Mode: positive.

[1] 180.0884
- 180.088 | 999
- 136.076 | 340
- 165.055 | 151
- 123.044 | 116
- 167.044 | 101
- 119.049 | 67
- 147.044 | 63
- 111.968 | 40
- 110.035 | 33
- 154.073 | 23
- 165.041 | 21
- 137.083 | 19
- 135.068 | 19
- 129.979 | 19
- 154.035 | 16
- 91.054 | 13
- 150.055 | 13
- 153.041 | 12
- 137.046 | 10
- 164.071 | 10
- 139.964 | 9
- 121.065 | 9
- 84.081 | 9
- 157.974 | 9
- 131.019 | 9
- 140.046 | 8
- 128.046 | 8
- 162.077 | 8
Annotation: Tentative composition C7H10N5O+. Retention 0.4 min.

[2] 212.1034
- 113.964 | 999
- 195.077 | 903 (C9H11N2O3+ (loss of NH3))
- 212.103 | 680 (precursor)
- 125.071 | 487 (C6H9N2O+ (loss of C3H5NO2))
- 166.098 | 343 (C8H12N3O+ (loss of CH2O2))
- 131.975 | 283
- 194.082 | 226
- 84.081 | 196 (C5H10N+ (loss of C4H4N2O3))
- 86.097 | 196 (C5H12N+ (loss of C4H2N2O3))
- 70.065 | 180 (C4H8N+ (loss of C5H6N2O3))
- 153.055 | 157 (C8H9O3+ (loss of CH5N3))
- 72.937 | 148
- 136.076 | 133 (C8H10NO+ (loss of CH4N2O2))
- 149.060 | 131
- 153.066 | 129 (C7H9N2O2+ (loss of C2H5NO))
- 166.087 | 120
- 193.930 | 118
- 88.076 | 113 (C4H10NO+ (loss of C5H4N2O2))
- 130.087 | 109 (C6H12NO2+ (loss of C3H2N2O))
- 111.969 | 85
- 147.113 | 80
- 152.071 | 70 (C8H10NO2+ (loss of CH4N2O))
- 129.102 | 69 (C6H13N2O+ (loss of C3HNO2))
- 162.969 | 66
- 168.113 | 64 (C8H14N3O+ (loss of CO2))
- 110.060 | 64 (C6H8NO+ (loss of C3H6N2O2))
- 188.925 | 64
- 176.071 | 61
Annotation: Likely formula C9H13N3O3 ([M+H]+, ion C9H14N3O3+). This scan alone may not settle the call. Retention 0.4 min.

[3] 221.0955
- 72.081 | 999 (C4H10N+ (loss of C4H7NO3S))
- 150.059 | 863 (C5H12NO2S+ (loss of C3H5NO))
- 86.097 | 452 (C5H12N+ (loss of C3H5NO3S))
- 176.092 | 409
- 175.087 | 401
- 84.081 | 370 (C5H10N+ (loss of C3H7NO3S))
- 70.065 | 273 (C4H8N+ (loss of C4H9NO3S))
- 221.092 | 248
- 158.081 | 244 (C7H12NO3+ (loss of CH5NS))
- 127.087 | 230 (C6H11N2O+ (loss of C2H6O2S))
- 104.053 | 220 (C4H10NS+ (loss of C4H7NO3))
- 133.032 | 218 (C5H9O2S+ (loss of C3H8N2O))
- 198.986 | 216
- 56.050 | 192 (C3H6N+ (loss of C5H11NO3S))
- 186.113 | 174
- 168.102 | 167
- 158.060 | 165
- 129.103 | 160 (C6H13N2O+ (loss of C2H4O2S))
- 203.082 | 156
- 200.041 | 154
- 119.049 | 135 (C8H7O+ (loss of H10N2O2S))
- 136.076 | 126 (C8H10NO+ (loss of H7NO2S))
- 145.050 | 118
- 130.087 | 118 (C6H12NO2+ (loss of C2H5NOS))
- 174.992 | 111
- 204.066 | 110
- 138.055 | 109 (C7H8NO2+ (loss of CH9NOS))
- 204.086 | 105
Annotation: [M+H]+ of C8H16N2O3S; a weak lead is Alanyl-methionine, CSCCC(NC(=O)C(C)N)C(=O)O or something close to it. Class: Carboxylic acids and derivatives. Retention 0.4 min.
Candidates for C8H16N2O3S [M+H]+, with the chance of each: 68% Alanyl-methionine, CSCCC(NC(=O)C(C)N)C(=O)O | 32% something else

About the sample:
Organism: Homo sapiens
Mass spectrometer: Q Exactive
Preparation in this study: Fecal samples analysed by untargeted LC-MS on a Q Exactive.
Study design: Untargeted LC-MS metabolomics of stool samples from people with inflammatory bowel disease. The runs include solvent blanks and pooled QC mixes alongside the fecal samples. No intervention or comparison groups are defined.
Clinical group: inflammatory bowel disease
Material: feces
Dataset: IBD Stool Samples Metabolomics
